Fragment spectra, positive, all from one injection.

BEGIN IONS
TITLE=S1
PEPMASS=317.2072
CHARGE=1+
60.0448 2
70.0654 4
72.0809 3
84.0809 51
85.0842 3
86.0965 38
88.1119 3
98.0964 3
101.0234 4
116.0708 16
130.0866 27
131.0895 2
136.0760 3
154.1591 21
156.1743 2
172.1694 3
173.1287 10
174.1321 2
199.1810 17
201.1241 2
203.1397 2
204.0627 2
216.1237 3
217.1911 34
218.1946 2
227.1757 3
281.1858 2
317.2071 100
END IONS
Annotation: Ion C15H29N2O5+, likely [M+H]+ of C15H28N2O5; structure open. Observed at 1.6 min.
Peak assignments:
- 60.0448: C2H6NO+
- 70.0654: C4H8N+
- 72.0809: C4H10N+
- 84.0809: C5H10N+
- 86.0965: C5H12N+
- 88.1119: C5H14N+
- 98.0964: C6H12N+
- 101.0234: C4H5O3+
- 116.0708: C5H10NO2+
- 130.0866: C6H12NO2+
- 136.0760: C8H10NO+
- 154.1591: C10H20N+
- 156.1743: C10H22N+
- 172.1694: C10H22NO+
- 173.1287: C8H17N2O2+
- 199.1810: C11H23N2O+
- 201.1241: C9H17N2O3+
- 203.1397: C9H19N2O3+
- 216.1237: C10H18NO4+
- 217.1911: C11H25N2O2+
- 227.1757: C12H23N2O2+ loss of C3H6O3
- 281.1858: C15H25N2O3+ loss of 2 H2O
- 317.2071: precursor

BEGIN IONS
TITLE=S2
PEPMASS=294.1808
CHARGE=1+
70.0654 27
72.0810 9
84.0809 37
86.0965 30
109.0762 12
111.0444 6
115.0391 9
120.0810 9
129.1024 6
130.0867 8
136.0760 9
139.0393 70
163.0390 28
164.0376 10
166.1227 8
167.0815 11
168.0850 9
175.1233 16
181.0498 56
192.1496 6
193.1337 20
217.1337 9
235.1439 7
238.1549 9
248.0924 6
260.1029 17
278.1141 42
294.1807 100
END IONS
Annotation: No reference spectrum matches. No confident formula. Fragments with one fitting formula: 167.0815 C8H11N2O2+, 166.1227 C10H16NO+, 139.0393 C7H7O3+, 136.0760 C8H10NO+, 130.0867 C6H12NO2+, 129.1024 C6H13N2O+, 120.0810 C8H10N+, 115.0391 C5H7O3+, 111.0444 C6H7O2+, 109.0762 C6H9N2+, 86.0965 C5H12N+, 84.0809 C5H10N+, 72.0810 C4H10N+, 70.0654 C4H8N+. Commonly read as 86.0965 (leucine or isoleucine immonium), 84.0809 (lysine or pipecolate immonium), 70.0654 (proline immonium), though other structures fit. Observed at 1.9 min.

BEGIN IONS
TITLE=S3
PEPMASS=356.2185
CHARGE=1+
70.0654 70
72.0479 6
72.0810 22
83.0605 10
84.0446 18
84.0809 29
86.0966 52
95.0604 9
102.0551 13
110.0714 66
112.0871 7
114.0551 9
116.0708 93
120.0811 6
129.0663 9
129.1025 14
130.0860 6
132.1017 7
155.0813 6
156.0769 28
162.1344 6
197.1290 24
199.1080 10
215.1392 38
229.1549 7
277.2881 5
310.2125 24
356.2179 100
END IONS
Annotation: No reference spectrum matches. Tentative formulas, best first: C17H30N3O5+ (score 0.78, explains 100%). If right, neutral C17H29N3O5, [M+H]+. Under C17H30N3O5+: main product ions: 310.2125 C16H28N3O3+, 229.1549 C11H21N2O3+, 215.1392 C10H19N2O3+, 199.1080 C9H15N2O3+, 197.1290 C10H17N2O2+, 156.0769 C6H10N3O2+, 155.0813 C7H11N2O2+, 132.1017 C6H14NO2+, 130.0860 C6H12NO2+, 129.1025 C6H13N2O+, 129.0663 C5H9N2O2+, 120.0811 C8H10N+, 116.0708 C5H10NO2+, 114.0551 C5H8NO2+, 112.0871 C5H10N3+, 110.0714 C5H8N3+, 102.0551 C4H8NO2+, 95.0604 C5H7N2+, 86.0966 C5H12N+, 84.0809 C5H10N+, 84.0446 C4H6NO+, 83.0605 C4H7N2+, 72.0810 C4H10N+, 70.0654 C4H8N+. Mass differences fit CH2O2 to 310.2125. Observed at 2.0 min.

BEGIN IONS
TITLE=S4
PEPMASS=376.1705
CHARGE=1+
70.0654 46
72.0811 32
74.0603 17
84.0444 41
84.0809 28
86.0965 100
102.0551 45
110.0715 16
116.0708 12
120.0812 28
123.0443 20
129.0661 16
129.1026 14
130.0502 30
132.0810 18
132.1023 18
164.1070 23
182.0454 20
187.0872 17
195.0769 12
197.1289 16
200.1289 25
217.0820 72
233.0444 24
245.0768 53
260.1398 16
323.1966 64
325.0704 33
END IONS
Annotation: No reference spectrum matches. No confident formula. Fragments with one fitting formula: 164.1070 C10H14NO+, 132.1023 C6H14NO2+, 132.0810 C9H10N+, 130.0502 C5H8NO3+, 129.1026 C6H13N2O+, 129.0661 C5H9N2O2+, 123.0443 C7H7O2+, 120.0812 C8H10N+, 116.0708 C5H10NO2+, 110.0715 C5H8N3+, 102.0551 C4H8NO2+, 86.0965 C5H12N+, 84.0809 C5H10N+, 84.0444 C4H6NO+, 74.0603 C3H8NO+, 72.0811 C4H10N+, 70.0654 C4H8N+. Commonly read as 120.0812 (phenylalanine immonium), 110.0715 (histidine immonium), 86.0965 (leucine or isoleucine immonium), though other structures fit. Observed at 2.1 min.

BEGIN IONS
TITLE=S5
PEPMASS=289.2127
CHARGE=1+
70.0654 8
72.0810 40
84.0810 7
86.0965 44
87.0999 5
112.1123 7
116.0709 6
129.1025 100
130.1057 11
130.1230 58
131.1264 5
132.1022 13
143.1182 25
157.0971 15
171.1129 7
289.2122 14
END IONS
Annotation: Ion formula probably C14H29N2O4+. Likely class: Carboxylic acids and derivatives. Observed at 2.1 min.
Peak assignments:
- 70.0654: C4H8N+
- 72.0810: C4H10N+
- 84.0810: C5H10N+
- 86.0965: C5H12N+
- 112.1123: C7H14N+
- 116.0709: C5H10NO2+
- 129.1025: C6H13N2O+
- 130.1230: C7H16NO+
- 132.1022: C6H14NO2+
- 143.1182: C7H15N2O+
- 157.0971: C7H13N2O2+
- 171.1129: C8H15N2O2+
- 289.2122: precursor

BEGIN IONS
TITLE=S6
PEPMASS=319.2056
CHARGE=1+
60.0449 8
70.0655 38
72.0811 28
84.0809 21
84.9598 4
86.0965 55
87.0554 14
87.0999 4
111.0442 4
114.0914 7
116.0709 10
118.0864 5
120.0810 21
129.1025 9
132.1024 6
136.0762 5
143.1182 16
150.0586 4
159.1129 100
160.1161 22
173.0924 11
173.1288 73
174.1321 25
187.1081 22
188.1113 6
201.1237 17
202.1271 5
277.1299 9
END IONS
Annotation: Ion formula probably C14H28N3O5+. What was isolated is the M+1 isotope of that ion. Observed at 2.1 min.

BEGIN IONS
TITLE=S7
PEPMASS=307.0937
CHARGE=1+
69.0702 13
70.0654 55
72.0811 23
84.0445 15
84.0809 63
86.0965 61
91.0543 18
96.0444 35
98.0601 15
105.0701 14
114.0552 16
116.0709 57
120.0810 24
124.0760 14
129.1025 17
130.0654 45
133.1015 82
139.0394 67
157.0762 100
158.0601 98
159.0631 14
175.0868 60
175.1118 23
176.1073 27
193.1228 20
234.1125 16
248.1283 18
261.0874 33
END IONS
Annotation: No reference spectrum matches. No confident formula. Mass differences fit CH2O2 to 261.0874. Fragments with one fitting formula: 157.0762 C10H9N2+, 139.0394 C7H7O3+, 133.1015 C10H13+, 130.0654 C9H8N+, 124.0760 C7H10NO+, 120.0810 C8H10N+, 116.0709 C5H10NO2+, 114.0552 C5H8NO2+, 105.0701 C8H9+, 98.0601 C5H8NO+, 96.0444 C5H6NO+, 91.0543 C7H7+, 86.0965 C5H12N+, 84.0809 C5H10N+, 84.0445 C4H6NO+, 72.0811 C4H10N+, 70.0654 C4H8N+, 69.0702 C5H9+. Commonly read as 130.0654 (indole methylene), 120.0810 (phenylalanine immonium), 91.0543 (benzyl or tropylium), though other structures fit. Observed at 2.2 min.

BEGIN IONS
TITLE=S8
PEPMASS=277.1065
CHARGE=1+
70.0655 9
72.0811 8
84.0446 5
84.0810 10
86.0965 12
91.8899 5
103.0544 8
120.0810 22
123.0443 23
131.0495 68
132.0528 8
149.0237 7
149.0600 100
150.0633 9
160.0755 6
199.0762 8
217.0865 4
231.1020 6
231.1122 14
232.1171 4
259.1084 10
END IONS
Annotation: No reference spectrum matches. No confident formula. Mass differences fit C6H10O4 to 131.0495. Fragments with one fitting formula: 160.0755 C10H10NO+, 123.0443 C7H7O2+, 120.0810 C8H10N+, 103.0544 C8H7+, 86.0965 C5H12N+, 84.0810 C5H10N+, 72.0811 C4H10N+, 70.0655 C4H8N+. Commonly read as 120.0810 (phenylalanine immonium), though other structures fit. Observed at 2.2 min.

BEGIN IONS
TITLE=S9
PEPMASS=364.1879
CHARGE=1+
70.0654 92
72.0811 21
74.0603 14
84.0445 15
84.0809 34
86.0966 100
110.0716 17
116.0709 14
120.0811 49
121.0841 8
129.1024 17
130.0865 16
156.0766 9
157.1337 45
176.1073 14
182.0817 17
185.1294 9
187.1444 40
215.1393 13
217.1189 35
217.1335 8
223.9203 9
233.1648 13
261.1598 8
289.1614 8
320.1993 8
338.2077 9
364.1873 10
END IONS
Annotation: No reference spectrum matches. No confident formula. Fragments with one fitting formula: 157.1337 C8H17N2O+, 156.0766 C6H10N3O2+, 130.0865 C6H12NO2+, 129.1024 C6H13N2O+, 120.0811 C8H10N+, 116.0709 C5H10NO2+, 110.0716 C5H8N3+, 86.0966 C5H12N+, 84.0809 C5H10N+, 84.0445 C4H6NO+, 74.0603 C3H8NO+, 72.0811 C4H10N+, 70.0654 C4H8N+. Commonly read as 120.0811 (phenylalanine immonium), 110.0716 (histidine immonium), 86.0966 (leucine or isoleucine immonium), though other structures fit. Observed at 2.2 min.

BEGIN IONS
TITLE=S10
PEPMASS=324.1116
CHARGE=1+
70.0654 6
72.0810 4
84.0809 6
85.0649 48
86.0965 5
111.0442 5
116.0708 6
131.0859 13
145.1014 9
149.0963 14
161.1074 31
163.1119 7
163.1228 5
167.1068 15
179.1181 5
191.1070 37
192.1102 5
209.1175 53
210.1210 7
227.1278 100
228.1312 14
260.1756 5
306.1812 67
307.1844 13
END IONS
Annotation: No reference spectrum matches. No confident formula. Fragments with one fitting formula: 163.1228 C10H15N2+, 163.1119 C11H15O+, 161.1074 C10H13N2+, 149.0963 C10H13O+, 145.1014 C11H13+, 131.0859 C10H11+, 116.0708 C5H10NO2+, 111.0442 C6H7O2+, 85.0649 C5H9O+, 84.0809 C5H10N+, 70.0654 C4H8N+. Observed at 2.3 min.

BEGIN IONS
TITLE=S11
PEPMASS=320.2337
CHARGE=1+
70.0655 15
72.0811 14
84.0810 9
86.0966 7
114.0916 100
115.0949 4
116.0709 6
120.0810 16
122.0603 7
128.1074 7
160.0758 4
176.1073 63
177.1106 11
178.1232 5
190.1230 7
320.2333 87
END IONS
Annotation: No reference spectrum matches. Tentative formulas, best first: C18H30N3O2+ (score 0.89, explains 89%). Under C18H30N3O2+: fragment formulas: 190.1230 C12H16NO+, 178.1232 C11H16NO+, 176.1073 C11H14NO+, 160.0758 C10H10NO+, 128.1074 C7H14NO+, 122.0603 C7H8NO+, 120.0810 C8H10N+, 116.0709 C5H10NO2+, 114.0916 C6H12NO+, 86.0966 C5H12N+, 84.0810 C5H10N+, 72.0811 C4H10N+, 70.0655 C4H8N+. Observed at 2.4 min.

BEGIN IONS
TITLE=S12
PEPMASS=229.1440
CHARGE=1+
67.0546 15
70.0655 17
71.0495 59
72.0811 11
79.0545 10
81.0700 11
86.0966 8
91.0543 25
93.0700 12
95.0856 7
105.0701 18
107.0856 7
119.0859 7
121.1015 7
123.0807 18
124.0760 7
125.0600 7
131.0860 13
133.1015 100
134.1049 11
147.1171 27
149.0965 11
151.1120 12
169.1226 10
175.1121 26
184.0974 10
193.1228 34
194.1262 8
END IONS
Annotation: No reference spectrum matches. No confident formula. Mass differences fit 2 H2O to 193.1228, 3 H2O to 175.1121, C2H4O2 to 169.1226. Fragments with one fitting formula: 169.1226 C10H17O2+, 151.1120 C10H15O+, 125.0600 C7H9O2+, 123.0807 C8H11O+, 121.1015 C9H13+, 107.0856 C8H11+, 95.0856 C7H11+, 93.0700 C7H9+, 86.0966 C5H12N+, 81.0700 C6H9+, 79.0545 C6H7+, 72.0811 C4H10N+, 71.0495 C4H7O+, 70.0655 C4H8N+, 67.0546 C5H7+. Commonly read as 70.0655 (proline immonium), though other structures fit. Observed at 2.4 min.

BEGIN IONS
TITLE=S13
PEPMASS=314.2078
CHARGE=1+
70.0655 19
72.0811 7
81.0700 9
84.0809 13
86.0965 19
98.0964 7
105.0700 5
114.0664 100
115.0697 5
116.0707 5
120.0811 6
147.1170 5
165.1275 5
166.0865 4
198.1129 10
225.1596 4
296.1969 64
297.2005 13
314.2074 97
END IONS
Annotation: Ion formula probably C15H28N3O4+. Observed at 2.4 min.
Peak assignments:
- 70.0655: C4H8N+
- 72.0811: C4H10N+
- 81.0700: C6H9+
- 84.0809: C5H10N+
- 86.0965: C5H12N+
- 98.0964: C6H12N+
- 105.0700: C8H9+
- 114.0664: C4H8N3O+
- 120.0811: C8H10N+
- 147.1170: C11H15+
- 165.1275: C11H17O+
- 166.0865: C9H12NO2+
- 198.1129: C10H16NO3+
- 225.1596: C12H21N2O2+ loss of C3H7NO2
- 296.1969: C15H26N3O3+ loss of H2O
- 314.2074: precursor

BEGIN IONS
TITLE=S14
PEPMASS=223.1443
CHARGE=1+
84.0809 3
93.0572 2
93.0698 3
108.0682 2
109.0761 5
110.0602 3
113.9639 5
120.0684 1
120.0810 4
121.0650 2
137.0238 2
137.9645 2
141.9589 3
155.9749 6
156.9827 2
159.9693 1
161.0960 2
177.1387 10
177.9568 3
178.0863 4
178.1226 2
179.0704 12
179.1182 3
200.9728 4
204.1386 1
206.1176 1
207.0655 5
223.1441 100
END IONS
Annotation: Ion formula probably C12H19N2O2+. Observed at 2.5 min.
Peak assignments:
- 84.0809: C5H10N+
- 93.0572: C6H7N+•
- 93.0698: C7H9+
- 108.0682: C6H8N2+•
- 109.0761: C6H9N2+
- 110.0602: C6H8NO+
- 120.0684: C7H8N2+•
- 120.0810: C8H10N+
- 121.0650: C8H9O+
- 161.0960: C11H13O+ loss of CH6N2O
- 177.1387: C11H17N2+ loss of CH2O2
- 178.0863: C10H12NO2+ loss of C2H7N
- 178.1226: C11H16NO+ loss of CH3NO
- 179.1182: C10H15N2O+ loss of C2H4O
- 206.1176: C12H16NO2+ loss of NH3
- 223.1441: precursor

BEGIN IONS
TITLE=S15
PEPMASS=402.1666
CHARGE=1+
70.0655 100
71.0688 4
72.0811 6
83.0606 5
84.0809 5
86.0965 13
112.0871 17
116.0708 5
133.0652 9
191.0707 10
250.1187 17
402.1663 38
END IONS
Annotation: Ion formula probably C20H24N3O6+. Observed at 2.5 min.
Peak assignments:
- 70.0655: C4H8N+
- 72.0811: C4H10N+
- 83.0606: C4H7N2+
- 84.0809: C5H10N+
- 86.0965: C5H12N+
- 112.0871: C5H10N3+
- 116.0708: C5H10NO2+
- 133.0652: C9H9O+
- 191.0707: C11H11O3+
- 250.1187: C12H16N3O3+
- 402.1663: precursor

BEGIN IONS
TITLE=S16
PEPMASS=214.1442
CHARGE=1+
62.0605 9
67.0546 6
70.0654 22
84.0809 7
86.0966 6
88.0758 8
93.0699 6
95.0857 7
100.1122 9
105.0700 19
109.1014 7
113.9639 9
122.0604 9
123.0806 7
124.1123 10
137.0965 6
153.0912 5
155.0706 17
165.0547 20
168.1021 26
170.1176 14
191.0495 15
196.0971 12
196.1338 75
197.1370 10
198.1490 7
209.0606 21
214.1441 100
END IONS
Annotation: Ion formula probably C11H20NO3+. Observed at 2.5 min.
Peak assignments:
- 62.0605: C2H8NO+
- 67.0546: C5H7+
- 70.0654: C4H8N+
- 84.0809: C5H10N+
- 86.0966: C5H12N+
- 88.0758: C4H10NO+
- 93.0699: C7H9+
- 95.0857: C7H11+
- 100.1122: C6H14N+
- 105.0700: C8H9+
- 109.1014: C8H13+
- 123.0806: C8H11O+ loss of C3H9NO2
- 124.1123: C8H14N+ loss of C3H6O3
- 137.0965: C9H13O+ loss of C2H7NO2
- 153.0912: C9H13O2+ loss of C2H7NO
- 155.0706: C8H11O3+ loss of C3H9N
- 168.1021: C9H14NO2+ loss of C2H6O
- 170.1176: C9H16NO2+ loss of C2H4O
- 196.1338: C11H18NO2+ loss of H2O
- 214.1441: precursor

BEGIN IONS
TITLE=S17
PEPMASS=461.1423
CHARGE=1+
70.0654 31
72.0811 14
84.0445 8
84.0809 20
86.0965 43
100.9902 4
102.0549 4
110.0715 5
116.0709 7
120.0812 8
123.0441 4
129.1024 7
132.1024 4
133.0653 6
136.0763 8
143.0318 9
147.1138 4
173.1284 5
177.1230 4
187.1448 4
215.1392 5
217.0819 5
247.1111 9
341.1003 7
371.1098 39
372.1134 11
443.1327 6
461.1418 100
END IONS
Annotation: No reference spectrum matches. Tentative formulas, best first: C19H21N6O8+ (score 0.10, explains 95%). Mass differences fit H2O to 443.1327. Fragments with one fitting formula: 173.1284 C8H17N2O2+, 136.0763 C8H10NO+, 132.1024 C6H14NO2+, 129.1024 C6H13N2O+, 123.0441 C7H7O2+, 120.0812 C8H10N+, 116.0709 C5H10NO2+, 110.0715 C5H8N3+, 102.0549 C4H8NO2+, 86.0965 C5H12N+, 84.0809 C5H10N+, 84.0445 C4H6NO+, 72.0811 C4H10N+, 70.0654 C4H8N+. Commonly read as 136.0763 (tyrosine immonium), 120.0812 (phenylalanine immonium), 86.0965 (leucine or isoleucine immonium), though other structures fit. Observed at 2.5 min.

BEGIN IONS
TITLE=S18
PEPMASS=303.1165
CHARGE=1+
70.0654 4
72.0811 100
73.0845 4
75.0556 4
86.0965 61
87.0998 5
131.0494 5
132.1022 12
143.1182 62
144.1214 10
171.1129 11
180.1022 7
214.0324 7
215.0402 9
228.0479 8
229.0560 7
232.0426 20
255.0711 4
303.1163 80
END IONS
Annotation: Ion C16H19N2O2S+, likely [M+H]+ of C16H18N2O2S; structure open. Likely class: Benzothiazines. Observed at 2.6 min.
Peak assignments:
- 70.0654: C4H8N+
- 72.0811: C4H10N+
- 75.0556: C2H7N2O+
- 86.0965: C5H12N+
- 131.0494: C9H7O+
- 132.1022: C6H14NO2+
- 171.1129: C8H15N2O2+
- 180.1022: C10H14NO2+
- 214.0324: C12H8NOS+ loss of C4H11NO
- 228.0479: C13H10NOS+ loss of C3H9NO
- 232.0426: C12H10NO2S+ loss of C4H9N
- 303.1163: precursor

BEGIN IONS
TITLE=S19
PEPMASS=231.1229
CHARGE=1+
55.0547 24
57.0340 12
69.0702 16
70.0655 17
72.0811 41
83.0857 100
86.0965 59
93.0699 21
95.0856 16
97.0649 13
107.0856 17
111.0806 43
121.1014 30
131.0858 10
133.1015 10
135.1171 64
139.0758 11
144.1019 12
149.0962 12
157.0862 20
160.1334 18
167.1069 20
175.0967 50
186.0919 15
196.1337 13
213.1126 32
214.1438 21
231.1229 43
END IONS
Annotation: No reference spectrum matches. No confident formula. Mass differences fit H2O to 213.1126, CH2O2 + H2O to 167.1069, C6H10O5 to 69.0702. Fragments with one fitting formula: 157.0862 C8H13O3+, 139.0758 C8H11O2+, 121.1014 C9H13+, 111.0806 C7H11O+, 107.0856 C8H11+, 97.0649 C6H9O+, 95.0856 C7H11+, 93.0699 C7H9+, 86.0965 C5H12N+, 83.0857 C6H11+, 72.0811 C4H10N+, 70.0655 C4H8N+, 69.0702 C5H9+, 57.0340 C3H5O+, 55.0547 C4H7+. Commonly read as 86.0965 (leucine or isoleucine immonium), 70.0655 (proline immonium), though other structures fit. Observed at 2.6 min.
